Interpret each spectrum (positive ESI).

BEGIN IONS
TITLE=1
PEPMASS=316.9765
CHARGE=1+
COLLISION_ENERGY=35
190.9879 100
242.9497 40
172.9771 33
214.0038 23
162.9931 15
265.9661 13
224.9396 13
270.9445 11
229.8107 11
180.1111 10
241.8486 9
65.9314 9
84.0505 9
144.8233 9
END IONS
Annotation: Likely inorganic or metal-containing ion. Confidence 0.80. tR 13.0 min.

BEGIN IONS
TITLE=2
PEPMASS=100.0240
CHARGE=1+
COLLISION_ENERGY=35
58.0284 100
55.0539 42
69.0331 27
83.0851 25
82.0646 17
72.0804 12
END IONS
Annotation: No formula scored well. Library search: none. tR 13.0 min.

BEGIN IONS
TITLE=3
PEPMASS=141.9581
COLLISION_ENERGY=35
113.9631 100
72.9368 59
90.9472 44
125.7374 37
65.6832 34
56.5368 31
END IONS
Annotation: Likely inorganic or metal-containing ion. A better scan would help confirm this. Confidence 0.78. The spectrum may be mixed. tR 13.0 min.

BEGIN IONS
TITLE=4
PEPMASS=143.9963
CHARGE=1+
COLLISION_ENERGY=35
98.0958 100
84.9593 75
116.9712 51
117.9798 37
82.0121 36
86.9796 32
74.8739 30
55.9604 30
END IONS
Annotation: Likely inorganic or metal-containing ion. Confidence 0.65. tR 13.0 min.

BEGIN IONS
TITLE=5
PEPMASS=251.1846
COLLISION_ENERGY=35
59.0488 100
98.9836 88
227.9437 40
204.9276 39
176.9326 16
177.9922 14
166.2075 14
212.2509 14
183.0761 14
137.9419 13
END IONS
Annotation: The ion is C12H27O5+. A better scan would help confirm this. Some main peaks are unassigned, so the spectrum may be mixed. The spectrum may be mixed. tR 13.0 min.

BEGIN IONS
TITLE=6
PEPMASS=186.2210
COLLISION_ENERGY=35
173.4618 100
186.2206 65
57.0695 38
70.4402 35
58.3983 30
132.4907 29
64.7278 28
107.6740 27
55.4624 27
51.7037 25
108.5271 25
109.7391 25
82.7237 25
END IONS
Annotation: The ion is C12H28N+. A better scan would help confirm this. Some main peaks are unassigned, so the spectrum may be mixed. tR 13.0 min.

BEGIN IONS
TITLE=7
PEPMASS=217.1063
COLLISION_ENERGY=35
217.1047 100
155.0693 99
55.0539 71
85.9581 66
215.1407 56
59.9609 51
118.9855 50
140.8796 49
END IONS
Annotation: Ion formula probably C10H17O5+. A better scan would help confirm this. tR 13.0 min.

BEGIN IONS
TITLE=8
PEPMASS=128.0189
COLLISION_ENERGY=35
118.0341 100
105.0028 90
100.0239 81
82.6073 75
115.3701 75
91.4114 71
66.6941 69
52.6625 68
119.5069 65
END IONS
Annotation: Probably not a sample metabolite as such: magnesium adduct ion, MgC3H6NO3+. A better scan would help confirm this. Confidence 0.78. tR 13.1 min.

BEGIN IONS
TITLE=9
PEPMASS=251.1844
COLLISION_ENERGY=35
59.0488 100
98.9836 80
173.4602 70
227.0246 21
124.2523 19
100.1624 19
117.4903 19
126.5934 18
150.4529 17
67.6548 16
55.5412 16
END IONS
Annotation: The ion is C12H27O5+. A better scan would help confirm this. Some main peaks are unassigned, so the spectrum may be mixed. The spectrum may be mixed. tR 13.1 min.

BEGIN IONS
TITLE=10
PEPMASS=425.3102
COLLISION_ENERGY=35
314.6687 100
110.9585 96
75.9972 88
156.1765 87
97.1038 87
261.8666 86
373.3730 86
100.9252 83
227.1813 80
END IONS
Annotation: Ion formula probably C21H45O8+. A better scan would help confirm this. Some main peaks are unassigned, so the spectrum may be mixed. tR 13.1 min.

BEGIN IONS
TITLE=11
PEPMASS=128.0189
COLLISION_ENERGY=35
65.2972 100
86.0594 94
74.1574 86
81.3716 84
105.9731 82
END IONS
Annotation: Probably not a sample metabolite as such: magnesium adduct ion, MgC3H6NO3+. A better scan would help confirm this. Confidence 0.78. tR 13.1 min.

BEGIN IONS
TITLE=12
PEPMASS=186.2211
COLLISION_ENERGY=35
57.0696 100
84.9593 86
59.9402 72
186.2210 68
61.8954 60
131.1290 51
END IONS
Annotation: The ion is C12H28N+. Some main peaks are unassigned, so the spectrum may be mixed. tR 13.1 min.

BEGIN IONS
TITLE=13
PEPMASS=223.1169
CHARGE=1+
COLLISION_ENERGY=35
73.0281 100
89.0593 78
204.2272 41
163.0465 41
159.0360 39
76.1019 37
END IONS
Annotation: Ion formula probably C9H19O6+. Confidence 0.71. The spectrum may be mixed. tR 13.1 min.
Fragment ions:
- 89.0593 = C4H9O2+
- 73.0281 = C3H5O2+

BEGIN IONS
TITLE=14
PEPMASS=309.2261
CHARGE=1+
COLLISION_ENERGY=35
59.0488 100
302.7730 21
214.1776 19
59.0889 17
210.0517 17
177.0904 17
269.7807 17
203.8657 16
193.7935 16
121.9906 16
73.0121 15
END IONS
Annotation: Ion formula probably C15H33O6+. A better scan would help confirm this. Some main peaks are unassigned, so the spectrum may be mixed. tR 13.1 min.

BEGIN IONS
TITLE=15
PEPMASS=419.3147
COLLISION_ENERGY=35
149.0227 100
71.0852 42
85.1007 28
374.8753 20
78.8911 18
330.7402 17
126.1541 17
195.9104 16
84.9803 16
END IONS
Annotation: Likely formula C26H42O4 ([M+H]+, ion C26H43O4+). Class: Benzene and substituted derivatives. A better scan would help confirm this. Confidence 0.73. tR 13.2 min.
Structure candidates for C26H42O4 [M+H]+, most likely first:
- Maxacalcitol, C=C1C(=CC=C2CCCC3(C)C2CCC3C(C)OCCC(C)(C)O)CC(O)CC1O 43%
- Diisononyl phthalate, CC(C)CCCCCCOC(=O)c1ccccc1C(=O)OCCCCCCC(C)C 6%
- other 51%
Fragment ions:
- 149.0227 = C8H5O3+
- 85.1007 = C6H13+
- 71.0852 = C5H11+

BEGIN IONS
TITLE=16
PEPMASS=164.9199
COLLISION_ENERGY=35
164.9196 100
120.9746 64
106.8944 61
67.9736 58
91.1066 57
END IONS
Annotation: Likely inorganic or metal-containing ion. Confidence 0.65. tR 13.2 min.

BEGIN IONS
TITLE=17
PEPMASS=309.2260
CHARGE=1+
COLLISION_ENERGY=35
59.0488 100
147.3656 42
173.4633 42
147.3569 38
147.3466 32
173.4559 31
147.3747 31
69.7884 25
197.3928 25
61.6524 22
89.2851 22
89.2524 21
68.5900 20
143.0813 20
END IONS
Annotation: The ion is C15H33O6+. A better scan would help confirm this. Some main peaks are unassigned, so the spectrum may be mixed. tR 13.2 min.

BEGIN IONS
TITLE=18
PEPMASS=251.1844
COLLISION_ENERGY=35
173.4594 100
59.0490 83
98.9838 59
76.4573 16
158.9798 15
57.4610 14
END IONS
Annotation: Ion formula probably C12H27O5+. Some main peaks are unassigned, so the spectrum may be mixed. The spectrum may be mixed. tR 13.3 min.

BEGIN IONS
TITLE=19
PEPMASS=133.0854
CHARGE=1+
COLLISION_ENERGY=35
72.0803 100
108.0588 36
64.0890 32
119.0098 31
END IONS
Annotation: Likely formula C6H12O3 ([M+H]+, ion C6H13O3+). Some main peaks are unassigned, so the spectrum may be mixed. tR 13.3 min.

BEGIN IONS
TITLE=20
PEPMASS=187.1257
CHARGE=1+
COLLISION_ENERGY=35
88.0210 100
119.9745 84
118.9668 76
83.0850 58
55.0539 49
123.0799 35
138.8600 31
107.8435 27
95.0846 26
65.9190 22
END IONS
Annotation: The ion is C9H19N2S+. A better scan would help confirm this. Some main peaks are unassigned, so the spectrum may be mixed. tR 13.3 min.

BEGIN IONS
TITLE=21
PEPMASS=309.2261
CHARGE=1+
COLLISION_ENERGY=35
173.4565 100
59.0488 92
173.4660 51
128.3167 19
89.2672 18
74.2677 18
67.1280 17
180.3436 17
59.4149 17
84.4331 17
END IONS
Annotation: The ion is C15H33O6+. A better scan would help confirm this. Some main peaks are unassigned, so the spectrum may be mixed. tR 13.3 min.

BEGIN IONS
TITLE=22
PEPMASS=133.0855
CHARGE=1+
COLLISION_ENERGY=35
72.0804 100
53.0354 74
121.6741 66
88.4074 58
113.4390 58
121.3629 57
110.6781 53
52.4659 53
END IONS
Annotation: The ion is C6H13O3+. A better scan would help confirm this. Some main peaks are unassigned, so the spectrum may be mixed. tR 13.3 min.

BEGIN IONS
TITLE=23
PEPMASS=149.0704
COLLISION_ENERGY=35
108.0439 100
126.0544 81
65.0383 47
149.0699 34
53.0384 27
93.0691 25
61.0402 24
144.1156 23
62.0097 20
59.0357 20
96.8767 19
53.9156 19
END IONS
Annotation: Ion formula probably C8H9N2O+. Confidence 0.73. The spectrum may be mixed. tR 13.4 min.
Fragment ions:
- 149.0699 = precursor
- 108.0439 = C6H6NO+
- 93.0691 = C7H9+
- 65.0383 = C5H5+
- 53.0384 = C4H5+

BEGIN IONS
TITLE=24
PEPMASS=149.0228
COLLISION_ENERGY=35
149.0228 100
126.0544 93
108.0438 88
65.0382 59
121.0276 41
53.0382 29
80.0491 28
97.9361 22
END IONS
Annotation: The ion is C8H5O3+. The spectrum may be mixed. tR 13.4 min.

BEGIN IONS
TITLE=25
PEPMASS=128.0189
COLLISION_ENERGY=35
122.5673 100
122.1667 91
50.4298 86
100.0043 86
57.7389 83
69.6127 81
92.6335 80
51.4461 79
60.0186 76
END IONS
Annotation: Likely inorganic or metal-containing ion. A better scan would help confirm this. Confidence 0.78. tR 13.4 min.

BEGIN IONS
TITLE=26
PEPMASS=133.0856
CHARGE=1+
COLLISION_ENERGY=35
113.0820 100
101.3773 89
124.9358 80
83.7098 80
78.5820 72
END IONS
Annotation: Ion formula probably C6H13O3+. A better scan would help confirm this. Some main peaks are unassigned, so the spectrum may be mixed. tR 13.4 min.

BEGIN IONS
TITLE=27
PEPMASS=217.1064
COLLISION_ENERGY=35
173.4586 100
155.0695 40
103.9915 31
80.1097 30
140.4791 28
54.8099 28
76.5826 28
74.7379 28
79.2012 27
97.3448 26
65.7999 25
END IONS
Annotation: Ion formula probably C10H17O5+. A better scan would help confirm this. Some main peaks are unassigned, so the spectrum may be mixed. tR 13.4 min.

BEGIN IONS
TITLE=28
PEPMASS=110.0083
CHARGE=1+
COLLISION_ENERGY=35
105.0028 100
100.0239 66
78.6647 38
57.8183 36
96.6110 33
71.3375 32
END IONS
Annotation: Probably not a sample metabolite as such: magnesium adduct ion, MgC3H4NO2+. Confidence 0.96. tR 13.4 min.

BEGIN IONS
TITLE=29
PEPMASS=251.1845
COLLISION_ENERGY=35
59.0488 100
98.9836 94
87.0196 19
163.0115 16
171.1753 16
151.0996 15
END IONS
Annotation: The ion is C12H27O5+. A better scan would help confirm this. Some main peaks are unassigned, so the spectrum may be mixed. tR 13.4 min.

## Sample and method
Species: Homo sapiens
Instrument: Obitrap ID-X Tribrid
Study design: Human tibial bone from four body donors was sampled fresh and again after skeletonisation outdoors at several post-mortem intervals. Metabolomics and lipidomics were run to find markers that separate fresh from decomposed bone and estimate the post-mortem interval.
Decomposition stage: Skeletonised
Time: 219 days post-mortem
Material: tibial bone
Method: HILIC, positive ESI, metabolomics
Clinical group: deceased body donor
Data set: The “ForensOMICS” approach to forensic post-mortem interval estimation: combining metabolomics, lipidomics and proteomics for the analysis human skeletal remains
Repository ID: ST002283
